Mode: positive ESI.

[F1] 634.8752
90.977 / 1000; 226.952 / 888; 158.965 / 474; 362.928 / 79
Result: Reads as inorganic or metal-containing ion. Estimated probability 0.80. It comes off at 17 s.

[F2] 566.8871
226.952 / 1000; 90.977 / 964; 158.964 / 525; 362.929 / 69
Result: Reads as inorganic or metal-containing ion. Estimated probability 0.80. It comes off at 17 s.

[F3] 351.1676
351.171 / 1000 (C19H24N2NaO3+ precursor); 186.090 / 179 (C10H13NNaO+); 346.078 / 56; 77.894 / 51; 161.919 / 51
Result: Best ion formula, uncertain: C19H24N2NaO3+. Estimated probability 0.62. It comes off at 65 s.

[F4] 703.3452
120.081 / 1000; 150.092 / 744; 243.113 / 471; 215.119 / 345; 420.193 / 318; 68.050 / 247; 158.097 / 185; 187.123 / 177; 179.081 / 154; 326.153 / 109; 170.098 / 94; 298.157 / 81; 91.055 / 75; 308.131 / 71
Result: Low-mass fragments fit 170.098 C12H12N+, 158.097 C11H12N+, 120.081 C8H10N+, 91.055 C7H7+, 68.050 C4H6N+. Commonly read as 120.081 (phenylalanine immonium), though other structures fit. It comes off at 75 s.

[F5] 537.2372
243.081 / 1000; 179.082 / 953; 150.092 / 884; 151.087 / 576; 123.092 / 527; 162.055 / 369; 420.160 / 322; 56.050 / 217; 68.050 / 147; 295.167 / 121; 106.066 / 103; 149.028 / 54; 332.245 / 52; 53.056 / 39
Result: Low-mass fragments fit 123.092 C7H11N2+, 106.066 C7H8N+, 68.050 C4H6N+, 56.050 C3H6N+. It comes off at 124 s.

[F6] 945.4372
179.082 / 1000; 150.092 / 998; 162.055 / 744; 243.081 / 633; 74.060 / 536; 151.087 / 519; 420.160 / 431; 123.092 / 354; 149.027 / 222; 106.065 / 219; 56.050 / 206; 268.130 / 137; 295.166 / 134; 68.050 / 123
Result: Low-mass fragments fit 123.092 C7H11N2+, 106.065 C7H8N+, 74.060 C3H8NO+, 68.050 C4H6N+, 56.050 C3H6N+. It comes off at 125 s.

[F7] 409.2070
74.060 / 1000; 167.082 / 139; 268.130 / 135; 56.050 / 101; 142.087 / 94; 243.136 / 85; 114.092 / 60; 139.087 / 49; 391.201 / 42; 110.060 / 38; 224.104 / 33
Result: Low-mass fragments fit 142.087 C7H12NO2+, 114.092 C6H12NO+, 74.060 C3H8NO+, 56.050 C3H6N+. It comes off at 125 s.

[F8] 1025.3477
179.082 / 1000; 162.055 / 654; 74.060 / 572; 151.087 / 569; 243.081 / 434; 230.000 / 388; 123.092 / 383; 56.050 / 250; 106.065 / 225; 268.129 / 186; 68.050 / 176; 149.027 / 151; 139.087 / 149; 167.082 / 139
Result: Low-mass fragments fit 123.092 C7H11N2+, 106.065 C7H8N+, 74.060 C3H8NO+, 68.050 C4H6N+, 56.050 C3H6N+. It comes off at 179 s.

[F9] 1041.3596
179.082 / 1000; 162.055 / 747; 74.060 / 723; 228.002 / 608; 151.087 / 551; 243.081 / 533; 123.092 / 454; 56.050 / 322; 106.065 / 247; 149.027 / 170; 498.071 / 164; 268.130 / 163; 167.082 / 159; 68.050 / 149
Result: Low-mass fragments fit 123.092 C7H11N2+, 106.065 C7H8N+, 74.060 C3H8NO+, 68.050 C4H6N+, 56.050 C3H6N+. It comes off at 181 s.

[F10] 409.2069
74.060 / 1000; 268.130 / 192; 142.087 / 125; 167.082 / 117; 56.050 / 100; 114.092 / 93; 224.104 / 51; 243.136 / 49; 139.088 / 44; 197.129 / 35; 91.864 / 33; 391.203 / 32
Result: Low-mass fragments fit 74.060 C3H8NO+, 56.050 C3H6N+. It comes off at 181 s.

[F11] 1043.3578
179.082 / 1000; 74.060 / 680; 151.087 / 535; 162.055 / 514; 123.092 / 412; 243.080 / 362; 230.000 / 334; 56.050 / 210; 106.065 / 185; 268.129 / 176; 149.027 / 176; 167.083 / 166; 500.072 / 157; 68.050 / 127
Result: Low-mass fragments fit 123.092 C7H11N2+, 106.065 C7H8N+, 74.060 C3H8NO+, 68.050 C4H6N+, 56.050 C3H6N+. It comes off at 183 s.

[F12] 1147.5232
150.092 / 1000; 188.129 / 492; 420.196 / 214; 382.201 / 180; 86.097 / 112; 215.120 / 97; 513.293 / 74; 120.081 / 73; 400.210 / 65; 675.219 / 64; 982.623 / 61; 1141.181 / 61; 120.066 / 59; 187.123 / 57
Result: Low-mass fragments fit 120.081 C8H10N+, 120.066 C4H10NO3+, 86.097 C5H12N+. It comes off at 236 s.

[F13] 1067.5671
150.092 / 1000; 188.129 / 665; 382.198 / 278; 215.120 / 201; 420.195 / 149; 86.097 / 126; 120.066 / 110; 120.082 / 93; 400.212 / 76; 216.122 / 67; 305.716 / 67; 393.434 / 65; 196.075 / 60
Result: Low-mass fragments fit 120.082 C8H10N+, 120.066 C4H10NO3+, 86.097 C5H12N+. It comes off at 238 s.

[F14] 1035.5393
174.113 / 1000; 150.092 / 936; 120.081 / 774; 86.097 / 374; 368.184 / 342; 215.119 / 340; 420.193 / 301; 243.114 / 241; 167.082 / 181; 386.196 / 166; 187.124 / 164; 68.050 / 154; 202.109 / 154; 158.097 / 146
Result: Low-mass fragments fit 158.097 C11H12N+, 120.081 C8H10N+, 86.097 C5H12N+, 68.050 C4H6N+. Commonly read as 120.081 (phenylalanine immonium), 86.097 (leucine or isoleucine immonium), though other structures fit. It comes off at 282 s.

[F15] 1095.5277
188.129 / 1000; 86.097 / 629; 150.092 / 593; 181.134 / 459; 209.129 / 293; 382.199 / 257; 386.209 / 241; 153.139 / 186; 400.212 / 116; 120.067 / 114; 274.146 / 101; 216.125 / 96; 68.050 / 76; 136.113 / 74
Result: Low-mass fragments fit 153.139 C9H17N2+, 150.092 C9H12NO+, 136.113 C9H14N+, 120.067 C4H10NO3+, 86.097 C5H12N+, 68.050 C4H6N+. Commonly read as 86.097 (leucine or isoleucine immonium), though other structures fit. It comes off at 284 s.

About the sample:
Organism or sample type: Cyanobacteria
Mass spectrometer: Q Exactive
Method: Q Exactive positive, data-dependent top 4
Study: Cyanobacteria 2286 metabolomics on Q Exactive
